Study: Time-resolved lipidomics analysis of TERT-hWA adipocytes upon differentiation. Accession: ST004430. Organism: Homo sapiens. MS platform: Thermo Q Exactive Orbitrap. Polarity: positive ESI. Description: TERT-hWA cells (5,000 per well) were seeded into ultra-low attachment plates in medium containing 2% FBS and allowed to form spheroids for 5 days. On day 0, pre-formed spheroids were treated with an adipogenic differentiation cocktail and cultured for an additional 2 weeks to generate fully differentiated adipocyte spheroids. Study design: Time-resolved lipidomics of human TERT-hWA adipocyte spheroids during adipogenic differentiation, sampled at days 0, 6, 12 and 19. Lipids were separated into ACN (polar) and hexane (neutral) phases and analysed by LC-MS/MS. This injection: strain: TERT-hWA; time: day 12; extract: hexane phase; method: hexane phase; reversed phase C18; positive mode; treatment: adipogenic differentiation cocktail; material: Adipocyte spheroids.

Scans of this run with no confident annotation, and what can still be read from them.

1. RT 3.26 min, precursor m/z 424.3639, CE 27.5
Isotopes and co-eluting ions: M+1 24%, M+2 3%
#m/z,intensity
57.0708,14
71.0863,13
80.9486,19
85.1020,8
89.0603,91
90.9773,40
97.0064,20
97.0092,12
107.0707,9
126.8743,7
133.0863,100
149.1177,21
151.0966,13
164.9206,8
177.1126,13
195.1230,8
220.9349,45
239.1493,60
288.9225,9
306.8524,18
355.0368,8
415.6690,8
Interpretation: Tentatively Laureth-5, CCCCCCCCCCCCOCCOCCOCCOCCOCCO or a related isomer (C22H46O6, [M+NH4]+). Class: Organooxygen compounds.
Ranked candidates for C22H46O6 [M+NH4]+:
  Laureth-5, CCCCCCCCCCCCOCCOCCOCCOCCOCCO (0.59)
  CCCCCCCCCCC(C)OCCOCCOCCOCCOCCO (0.11)
  not listed (0.30)
Peak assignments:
  57.0708 C4H9+
  71.0863 C5H11+
  85.1020 C6H13+
  107.0707 C4H11O3+
  149.1177 C7H17O3+
  151.0966 C6H15O4+
  195.1230 C8H19O5+
  239.1493 C10H23O6+ (loss of C12H27N)

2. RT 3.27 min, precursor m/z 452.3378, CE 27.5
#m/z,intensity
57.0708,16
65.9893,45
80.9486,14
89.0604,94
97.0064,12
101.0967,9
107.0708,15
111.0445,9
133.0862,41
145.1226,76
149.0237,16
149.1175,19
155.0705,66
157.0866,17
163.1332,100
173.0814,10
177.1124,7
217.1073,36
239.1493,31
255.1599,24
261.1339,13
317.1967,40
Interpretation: Tentative composition C26H46NO5+. The call may need more than this one scan. The spectrum may be mixed.
Ranked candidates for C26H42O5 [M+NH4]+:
  CC(C)C1=CC2=C(CC1)C1(C)CCCC(C)(C(=O)OCCOCCOCCO)C1CC2 (0.21)
  C=CC1(C)CCC2C(=CCC3C(C)(C(=O)OCCOCCOCCO)CCCC23C)C1 (0.09)
  not listed (0.70)
Peak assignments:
  57.0708 C4H9+
  101.0967 C6H13O+
  107.0708 C4H11O3+
  111.0445 C6H7O2+
  145.1226 C8H17O2+
  149.0237 C8H5O3+
  149.1175 C7H17O3+
  155.0705 C8H11O3+
  157.0866 C8H13O3+
  163.1332 C8H19O3+
  173.0814 C8H13O4+
  217.1073 C10H17O5+
  255.1599 C14H23O4+ (loss of C12H23NO)

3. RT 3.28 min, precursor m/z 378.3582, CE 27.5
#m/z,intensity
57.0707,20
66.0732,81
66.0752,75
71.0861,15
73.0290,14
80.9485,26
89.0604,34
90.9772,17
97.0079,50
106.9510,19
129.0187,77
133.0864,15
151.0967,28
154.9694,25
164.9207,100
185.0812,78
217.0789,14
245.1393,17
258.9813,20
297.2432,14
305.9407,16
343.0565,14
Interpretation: Small ions: 133.0864 C6H13O3+, 89.0604 C4H9O2+, 73.0290 C3H5O2+, 71.0861 C5H11+, 57.0707 C4H9+. Often a marker: 133.0864 (polyethylene glycol unit), 89.0604 (polyethylene glycol unit); isomers are possible. The spectrum may be mixed.

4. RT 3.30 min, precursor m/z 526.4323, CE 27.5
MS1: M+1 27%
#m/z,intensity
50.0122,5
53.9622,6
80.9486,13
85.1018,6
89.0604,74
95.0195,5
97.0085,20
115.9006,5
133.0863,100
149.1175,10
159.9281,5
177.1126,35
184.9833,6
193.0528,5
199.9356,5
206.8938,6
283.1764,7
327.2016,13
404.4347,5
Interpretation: C27H60NO8+; most likely C27H56O8 as [M+NH4]+. No structure assigned.
Ranked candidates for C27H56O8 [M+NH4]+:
  CCCCCCCCCCCCCOCCOCCOCCOCCOCCOCCOCCO (0.27)
  CC(C)CCCCCCCCCCOCCOCCOCCOCCOCCOCCOCCO (0.07)
  CCCCCCCCCCCC(C)OCCOCCOCCOCCOCCOCCOCCO (in silico) (0.04)
  not listed (0.62)
Peak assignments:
  85.1018 C6H13+
  149.1175 C7H17O3+
  283.1764 C12H27O7+
  327.2016 C14H31O8+ (loss of C13H29N)

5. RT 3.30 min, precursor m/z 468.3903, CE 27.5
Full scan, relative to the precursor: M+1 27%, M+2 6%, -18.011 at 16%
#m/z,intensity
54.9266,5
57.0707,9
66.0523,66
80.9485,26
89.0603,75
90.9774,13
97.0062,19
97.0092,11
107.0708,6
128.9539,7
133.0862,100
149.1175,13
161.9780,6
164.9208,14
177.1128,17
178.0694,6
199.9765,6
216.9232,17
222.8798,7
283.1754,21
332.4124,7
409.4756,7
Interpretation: C24H54NO7+; most likely C24H50O7 as [M+NH4]+. No structure assigned.
Ranked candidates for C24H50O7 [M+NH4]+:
  Hexaethylene glycol monododecyl ether, CCCCCCCCCCCCOCCOCCOCCOCCOCCOCCO (0.19)
  not listed (0.81)
Peak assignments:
  57.0707 C4H9+
  107.0708 C4H11O3+
  149.1175 C7H17O3+
  283.1754 C12H27O7+ (loss of C12H27N)

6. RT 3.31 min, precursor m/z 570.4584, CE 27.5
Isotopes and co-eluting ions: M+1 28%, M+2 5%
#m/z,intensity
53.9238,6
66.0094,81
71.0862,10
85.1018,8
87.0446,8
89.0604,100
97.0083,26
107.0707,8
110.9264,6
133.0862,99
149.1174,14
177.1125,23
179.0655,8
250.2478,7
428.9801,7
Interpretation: C29H64NO9+; most likely C29H60O9 as [M+NH4]+. No structure assigned.
Ranked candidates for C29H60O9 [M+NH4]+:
  CCCCCCCCCCCCCOCCOCCOCCOCCOCCOCCOCCOCCO (0.34)
  not listed (0.66)
Peak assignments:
  66.0094 C4H2O+•
  71.0862 C5H11+
  85.1018 C6H13+
  87.0446 C4H7O2+
  89.0604 C4H9O2+
  107.0707 C4H11O3+
  133.0862 C6H13O3+
  149.1174 C7H17O3+
  177.1125 C8H17O4+

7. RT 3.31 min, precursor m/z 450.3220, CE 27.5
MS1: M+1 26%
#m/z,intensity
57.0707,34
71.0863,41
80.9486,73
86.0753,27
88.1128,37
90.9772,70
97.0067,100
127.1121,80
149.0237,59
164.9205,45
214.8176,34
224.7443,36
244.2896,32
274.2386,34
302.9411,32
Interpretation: Tentative composition C26H44NO5+. Some main peaks are unassigned, so the spectrum may be mixed.

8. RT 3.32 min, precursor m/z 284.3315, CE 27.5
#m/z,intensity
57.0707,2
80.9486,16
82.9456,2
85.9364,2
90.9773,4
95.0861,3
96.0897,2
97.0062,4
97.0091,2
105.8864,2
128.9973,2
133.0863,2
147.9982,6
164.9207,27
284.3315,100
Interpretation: Small ions: 57.0707 C4H9+. The spectrum may be mixed.

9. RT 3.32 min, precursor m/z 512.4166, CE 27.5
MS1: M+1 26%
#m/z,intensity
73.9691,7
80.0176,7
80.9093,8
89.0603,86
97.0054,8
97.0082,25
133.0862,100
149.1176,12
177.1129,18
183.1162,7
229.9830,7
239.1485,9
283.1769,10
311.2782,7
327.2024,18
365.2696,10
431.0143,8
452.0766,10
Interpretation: C26H58NO8+; most likely C26H54O8 as [M+NH4]+. No structure assigned. A better scan would help confirm this.
Ranked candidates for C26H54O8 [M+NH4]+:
  Dodecylheptaglycol, CCCCCCCCCCCCOCCOCCOCCOCCOCCOCCOCCO (0.25)
  CCCCCCOCCOCCOCCOCCOCCOCCOCCOCCCCCC (0.07)
  CCCCCCCOCCOCCOCCOCCOCCOCCOCCOCCCCC (0.06)
  not listed (0.62)
Peak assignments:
  89.0603 C4H9O2+
  133.0862 C6H13O3+
  149.1176 C7H17O3+
  177.1129 C8H17O4+
  283.1769 C12H27O7+
  327.2024 C14H31O8+ (loss of C12H27N)

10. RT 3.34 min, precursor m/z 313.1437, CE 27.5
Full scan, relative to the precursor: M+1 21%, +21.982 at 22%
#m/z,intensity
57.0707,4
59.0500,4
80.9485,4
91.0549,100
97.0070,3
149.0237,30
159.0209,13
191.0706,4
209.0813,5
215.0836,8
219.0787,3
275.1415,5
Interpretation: Likely Benzyl butyl phthalate, CCCCOC(=O)c1ccccc1C(=O)OCc1ccccc1 or a close isomer (C19H20O4, [M+H]+).
Ranked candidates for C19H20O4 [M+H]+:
  Benzyl butyl phthalate, CCCCOC(=O)c1ccccc1C(=O)OCc1ccccc1 (0.83)
  not listed (0.17)
Peak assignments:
  57.0707 C4H9+
  91.0549 C7H7+
  149.0237 C8H5O3+ (loss of C11H16O)
  209.0813 C11H13O4+ (loss of C8H8)

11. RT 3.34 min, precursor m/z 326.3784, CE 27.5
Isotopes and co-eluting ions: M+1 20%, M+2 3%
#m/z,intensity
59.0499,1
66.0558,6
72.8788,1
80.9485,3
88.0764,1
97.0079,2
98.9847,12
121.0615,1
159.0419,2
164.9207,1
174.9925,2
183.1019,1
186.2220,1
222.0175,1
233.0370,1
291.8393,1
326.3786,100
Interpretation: Small ions: 88.0764 C4H10NO+, 59.0499 C3H7O+.

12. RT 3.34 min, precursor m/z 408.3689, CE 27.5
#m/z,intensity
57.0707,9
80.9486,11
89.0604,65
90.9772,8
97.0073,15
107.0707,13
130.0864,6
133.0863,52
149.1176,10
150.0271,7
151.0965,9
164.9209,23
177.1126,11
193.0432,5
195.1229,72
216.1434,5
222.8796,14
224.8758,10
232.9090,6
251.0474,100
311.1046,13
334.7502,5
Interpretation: Tentative composition C22H50NO5+. The spectrum may be mixed.
Ranked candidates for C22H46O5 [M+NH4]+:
  2-[2-[2-(2-tetradecoxyethoxy)ethoxy]ethoxy]ethanol, CCCCCCCCCCCCCCOCCOCCOCCOCCO (0.39)
  CCCCCCCCCCCCC(C)OCCOCCOCCOCCO (in silico) (0.03)
  not listed (0.58)
Peak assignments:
  57.0707 C4H9+
  107.0707 C4H11O3+
  149.1176 C7H17O3+
  151.0965 C6H15O4+
  195.1229 C8H19O5+

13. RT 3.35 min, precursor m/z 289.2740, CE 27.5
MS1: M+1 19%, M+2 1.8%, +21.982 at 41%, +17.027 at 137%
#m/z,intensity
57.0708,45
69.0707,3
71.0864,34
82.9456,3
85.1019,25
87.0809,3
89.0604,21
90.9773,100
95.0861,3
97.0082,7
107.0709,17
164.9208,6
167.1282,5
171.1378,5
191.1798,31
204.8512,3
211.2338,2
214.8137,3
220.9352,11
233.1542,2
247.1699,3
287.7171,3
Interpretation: C17H37O3+; most likely C17H36O3 as [M+H]+. No structure assigned.
Ranked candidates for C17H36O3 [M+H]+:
  2-(2-tridecoxyethoxy)ethanol, CCCCCCCCCCCCCOCCOCCO (0.30)
  2-[2-(11-methyldodecoxy)ethoxy]ethanol, CC(C)CCCCCCCCCCOCCOCCO (0.04)
  not listed (0.66)
Peak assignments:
  57.0708 C4H9+
  71.0864 C5H11+
  85.1019 C6H13+
  107.0709 C4H11O3+ (loss of C13H26)
  191.1798 C14H23+ (loss of C3H14O3)

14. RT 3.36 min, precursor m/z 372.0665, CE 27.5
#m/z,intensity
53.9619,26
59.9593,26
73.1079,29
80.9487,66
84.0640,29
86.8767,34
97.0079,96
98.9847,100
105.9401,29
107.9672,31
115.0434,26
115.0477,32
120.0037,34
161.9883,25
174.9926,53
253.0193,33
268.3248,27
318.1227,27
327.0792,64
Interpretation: Reads as inorganic or metal-containing ion. A better scan would help confirm this. The spectrum may be mixed.

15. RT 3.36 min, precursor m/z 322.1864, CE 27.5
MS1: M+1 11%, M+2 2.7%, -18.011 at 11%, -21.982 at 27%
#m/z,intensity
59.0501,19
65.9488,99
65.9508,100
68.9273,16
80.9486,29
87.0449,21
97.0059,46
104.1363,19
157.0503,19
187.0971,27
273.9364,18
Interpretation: Small ions: 87.0449 C4H7O2+, 59.0501 C3H7O+.

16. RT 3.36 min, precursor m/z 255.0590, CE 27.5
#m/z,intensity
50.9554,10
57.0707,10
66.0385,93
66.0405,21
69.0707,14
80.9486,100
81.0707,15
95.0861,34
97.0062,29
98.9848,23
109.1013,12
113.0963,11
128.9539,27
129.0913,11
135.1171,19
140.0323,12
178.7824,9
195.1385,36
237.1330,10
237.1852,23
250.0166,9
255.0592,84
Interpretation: Unknown. The spectrum may be mixed.

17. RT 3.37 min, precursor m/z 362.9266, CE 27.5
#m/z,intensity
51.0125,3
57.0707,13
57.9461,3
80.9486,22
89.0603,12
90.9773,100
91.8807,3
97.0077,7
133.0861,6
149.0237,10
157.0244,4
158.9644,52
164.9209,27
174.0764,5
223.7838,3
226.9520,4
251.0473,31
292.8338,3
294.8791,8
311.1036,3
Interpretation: Likely salt cluster ion: C5H5O10Na6+. The spectrum may be mixed.

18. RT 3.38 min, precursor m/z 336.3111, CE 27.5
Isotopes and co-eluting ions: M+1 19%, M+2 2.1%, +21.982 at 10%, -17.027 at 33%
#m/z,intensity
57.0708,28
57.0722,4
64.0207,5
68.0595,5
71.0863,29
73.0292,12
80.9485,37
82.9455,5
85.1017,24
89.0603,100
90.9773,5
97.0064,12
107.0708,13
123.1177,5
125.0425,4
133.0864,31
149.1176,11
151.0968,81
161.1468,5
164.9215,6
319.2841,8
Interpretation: Likely Triethylene Glycol Monododecyl Ether, CCCCCCCCCCCCOCCOCCOCCO or a close isomer (C18H38O4, [M+NH4]+).
Ranked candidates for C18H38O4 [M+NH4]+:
  Triethylene Glycol Monododecyl Ether, CCCCCCCCCCCCOCCOCCOCCO (0.75)
  2-[2-(2-dodecan-2-yloxyethoxy)ethoxy]ethanol, CCCCCCCCCCC(C)OCCOCCOCCO (0.05)
  2-[2-(2-dodecan-3-yloxyethoxy)ethoxy]ethanol, CCCCCCCCCC(CC)OCCOCCOCCO (0.04)
  not listed (0.16)
Peak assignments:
  57.0708 C4H9+
  71.0863 C5H11+
  73.0292 C3H5O2+
  85.1017 C6H13+
  107.0708 C4H11O3+
  123.1177 C9H15+
  149.1176 C7H17O3+ (loss of C11H25NO)
  151.0968 C6H15O4+ (loss of C12H27N)

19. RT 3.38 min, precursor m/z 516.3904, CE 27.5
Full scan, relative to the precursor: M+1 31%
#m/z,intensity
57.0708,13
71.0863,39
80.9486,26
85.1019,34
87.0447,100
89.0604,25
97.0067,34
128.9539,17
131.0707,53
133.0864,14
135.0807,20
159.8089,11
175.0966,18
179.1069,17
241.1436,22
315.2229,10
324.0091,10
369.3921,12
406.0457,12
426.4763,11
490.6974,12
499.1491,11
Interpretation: Tentative composition C28H54NO7+.
Peak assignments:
  57.0708 C4H9+
  71.0863 C5H11+
  85.1019 C6H13+
  87.0447 C4H7O2+
  131.0707 C6H11O3+
  135.0807 C9H11O+
  175.0966 C8H15O4+
  179.1069 C11H15O2+
  241.1436 C13H21O4+

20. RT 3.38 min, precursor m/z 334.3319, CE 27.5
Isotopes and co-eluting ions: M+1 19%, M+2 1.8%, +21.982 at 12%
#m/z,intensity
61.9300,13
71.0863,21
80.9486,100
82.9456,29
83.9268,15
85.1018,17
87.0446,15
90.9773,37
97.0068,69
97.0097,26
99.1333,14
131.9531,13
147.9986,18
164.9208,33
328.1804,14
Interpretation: Small ions: 87.0446 C4H7O2+, 85.1018 C6H13+, 71.0863 C5H11+.

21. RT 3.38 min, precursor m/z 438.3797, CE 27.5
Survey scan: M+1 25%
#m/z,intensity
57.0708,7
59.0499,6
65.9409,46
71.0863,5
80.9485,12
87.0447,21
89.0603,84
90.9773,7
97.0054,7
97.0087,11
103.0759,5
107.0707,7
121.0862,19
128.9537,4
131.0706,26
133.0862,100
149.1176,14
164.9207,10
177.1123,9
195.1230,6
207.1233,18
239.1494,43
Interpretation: C23H52NO6+; most likely C23H48O6 as [M+NH4]+. No structure assigned. Class: Organooxygen compounds.
Ranked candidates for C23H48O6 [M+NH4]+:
  2-[2-[2-[2-(2-tridecoxyethoxy)ethoxy]ethoxy]ethoxy]ethanol, CCCCCCCCCCCCCOCCOCCOCCOCCOCCO (0.14)
  CCCCCCCCCCCC(C)OCCOCCOCCOCCOCCO (in silico) (0.08)
  not listed (0.78)
Peak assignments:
  57.0708 C4H9+
  59.0499 C3H7O+
  71.0863 C5H11+
  87.0447 C4H7O2+
  103.0759 C5H11O2+
  107.0707 C4H11O3+
  121.0862 C5H13O3+
  131.0706 C6H11O3+
  149.1176 C7H17O3+
  195.1230 C8H19O5+
  207.1233 C9H19O5+
  239.1494 C10H23O6+ (loss of C13H29N)

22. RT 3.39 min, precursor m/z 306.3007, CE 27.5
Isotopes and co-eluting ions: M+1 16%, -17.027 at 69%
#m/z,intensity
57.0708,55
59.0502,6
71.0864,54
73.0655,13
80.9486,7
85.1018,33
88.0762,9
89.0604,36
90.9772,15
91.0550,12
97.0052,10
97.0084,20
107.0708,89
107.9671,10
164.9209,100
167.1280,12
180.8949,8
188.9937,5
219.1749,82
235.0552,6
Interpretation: C17H40NO3+; most likely C17H36O3 as [M+NH4]+. No structure assigned.
Ranked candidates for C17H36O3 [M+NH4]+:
  2-(2-tridecoxyethoxy)ethanol, CCCCCCCCCCCCCOCCOCCO (0.22)
  2-[2-(11-methyldodecoxy)ethoxy]ethanol, CC(C)CCCCCCCCCCOCCOCCO (0.04)
  not listed (0.74)
Peak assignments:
  57.0708 C4H9+
  59.0502 C3H7O+
  71.0864 C5H11+
  73.0655 C4H9O+
  85.1018 C6H13+
  107.0708 C4H11O3+ (loss of C13H29N)
